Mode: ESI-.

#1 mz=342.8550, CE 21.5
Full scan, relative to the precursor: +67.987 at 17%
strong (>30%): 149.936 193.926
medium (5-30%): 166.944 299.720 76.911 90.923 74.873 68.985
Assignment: Likely inorganic or metal-containing ion. Confidence 0.80. tR 18.7 min.

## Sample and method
Organism or sample type: Solanum lycopersicum
Instrument: Thermo Q Exactive Plus Orbitrap
Material: roots
Extract: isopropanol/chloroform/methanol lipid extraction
Method: C30 reversed phase, negative mode
Strain: Moneymaker
Treatment: control (no waterlogging)
This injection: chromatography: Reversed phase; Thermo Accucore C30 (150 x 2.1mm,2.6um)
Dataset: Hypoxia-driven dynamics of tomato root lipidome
